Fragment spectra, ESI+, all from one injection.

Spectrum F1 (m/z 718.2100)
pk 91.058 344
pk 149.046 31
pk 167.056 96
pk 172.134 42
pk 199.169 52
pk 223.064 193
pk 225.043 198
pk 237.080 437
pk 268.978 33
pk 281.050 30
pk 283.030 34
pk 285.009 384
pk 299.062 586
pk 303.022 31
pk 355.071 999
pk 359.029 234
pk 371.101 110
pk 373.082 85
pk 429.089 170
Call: Likely siloxane background ion. RT = 701 s

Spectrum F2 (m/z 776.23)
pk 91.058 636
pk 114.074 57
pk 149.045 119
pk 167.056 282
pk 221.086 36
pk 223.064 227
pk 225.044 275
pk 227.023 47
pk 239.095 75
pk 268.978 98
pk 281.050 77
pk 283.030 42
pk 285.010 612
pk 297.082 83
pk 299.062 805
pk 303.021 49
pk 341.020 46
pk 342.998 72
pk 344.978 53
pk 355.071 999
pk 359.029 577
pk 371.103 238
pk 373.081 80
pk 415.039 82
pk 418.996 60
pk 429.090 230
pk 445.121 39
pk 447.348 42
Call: Likely siloxane background ion. RT = 704 s

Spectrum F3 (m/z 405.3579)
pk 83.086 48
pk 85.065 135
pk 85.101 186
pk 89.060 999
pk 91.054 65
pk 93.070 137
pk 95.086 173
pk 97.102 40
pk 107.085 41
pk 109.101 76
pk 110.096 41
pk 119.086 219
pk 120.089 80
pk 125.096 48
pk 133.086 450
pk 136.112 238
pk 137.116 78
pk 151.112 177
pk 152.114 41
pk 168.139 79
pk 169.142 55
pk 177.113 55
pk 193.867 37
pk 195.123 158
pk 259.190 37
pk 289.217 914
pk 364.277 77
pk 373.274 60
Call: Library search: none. No confident formula. Fragments with one fitting formula: 168.139 C10H18NO+, 151.112 C10H15O+, 136.112 C9H14N+, 133.086 C6H13O3+, 119.086 C9H11+, 109.101 C8H13+, 95.086 C7H11+, 93.070 C7H9+, 91.054 C7H7+, 89.060 C4H9O2+, 85.101 C6H13+, 85.065 C5H9O+. Possible markers: 133.086 (polyethylene glycol unit), 89.060 (polyethylene glycol unit). RT = 696 s

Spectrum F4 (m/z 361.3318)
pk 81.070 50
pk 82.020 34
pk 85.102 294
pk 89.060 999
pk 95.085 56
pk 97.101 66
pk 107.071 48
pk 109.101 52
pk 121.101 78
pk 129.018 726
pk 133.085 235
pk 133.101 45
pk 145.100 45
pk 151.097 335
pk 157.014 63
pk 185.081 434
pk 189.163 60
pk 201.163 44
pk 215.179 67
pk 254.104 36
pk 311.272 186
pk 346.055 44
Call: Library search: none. No confident formula. Fragments with one fitting formula: 157.014 C6H5O5+, 121.101 C9H13+, 109.101 C8H13+, 97.101 C7H13+, 95.085 C7H11+, 89.060 C4H9O2+, 85.102 C6H13+, 81.070 C6H9+. Possible markers: 89.060 (polyethylene glycol unit). RT = 697 s

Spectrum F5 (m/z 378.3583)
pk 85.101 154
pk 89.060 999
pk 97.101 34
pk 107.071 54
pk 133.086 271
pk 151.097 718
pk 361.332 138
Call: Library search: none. No confident formula. Fragments with one fitting formula: 151.097 C6H15O4+, 133.086 C6H13O3+, 107.071 C4H11O3+, 89.060 C4H9O2+, 85.101 C6H13+. Possible markers: 133.086 (polyethylene glycol unit), 89.060 (polyethylene glycol unit). RT = 696 s

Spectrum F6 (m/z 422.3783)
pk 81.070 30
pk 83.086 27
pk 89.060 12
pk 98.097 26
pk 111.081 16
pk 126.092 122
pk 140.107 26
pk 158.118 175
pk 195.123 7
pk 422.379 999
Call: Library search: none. No confident formula. Fragments with one fitting formula: 158.118 C8H16NO2+, 140.107 C8H14NO+, 126.092 C7H12NO+, 111.081 C7H11O+, 98.097 C6H12N+, 89.060 C4H9O2+, 83.086 C6H11+, 81.070 C6H9+. RT = 698 s

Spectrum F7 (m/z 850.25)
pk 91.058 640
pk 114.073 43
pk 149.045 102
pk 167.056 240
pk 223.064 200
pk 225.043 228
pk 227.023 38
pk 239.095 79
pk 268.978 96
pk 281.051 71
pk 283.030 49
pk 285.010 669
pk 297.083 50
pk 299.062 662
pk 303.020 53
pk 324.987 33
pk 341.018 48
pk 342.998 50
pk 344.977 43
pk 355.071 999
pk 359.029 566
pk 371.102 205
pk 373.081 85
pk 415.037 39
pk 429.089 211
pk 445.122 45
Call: Likely siloxane background ion. RT = 697 s

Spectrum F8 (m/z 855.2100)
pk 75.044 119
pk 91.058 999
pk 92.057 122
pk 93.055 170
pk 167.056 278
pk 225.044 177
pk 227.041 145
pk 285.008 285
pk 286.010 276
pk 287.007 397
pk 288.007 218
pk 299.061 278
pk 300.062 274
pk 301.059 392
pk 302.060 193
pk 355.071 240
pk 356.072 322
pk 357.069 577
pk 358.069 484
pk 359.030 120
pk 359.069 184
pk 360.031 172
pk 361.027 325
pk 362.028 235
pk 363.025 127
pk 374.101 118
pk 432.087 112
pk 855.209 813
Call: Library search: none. No confident formula. Fragments with one fitting formula: 93.055 C3H9O3+, 75.044 C3H7O2+. RT = 696 s

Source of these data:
Source given for the study: environmental samples
Acquired on: Q Exactive
Preparation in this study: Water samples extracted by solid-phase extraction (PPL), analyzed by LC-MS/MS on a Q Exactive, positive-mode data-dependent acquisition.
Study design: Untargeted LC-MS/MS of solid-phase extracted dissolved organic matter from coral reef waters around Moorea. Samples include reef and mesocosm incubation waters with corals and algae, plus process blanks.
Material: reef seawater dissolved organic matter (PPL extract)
Extract: solid-phase extraction (PPL)
Setting: coral reef, Moorea
Data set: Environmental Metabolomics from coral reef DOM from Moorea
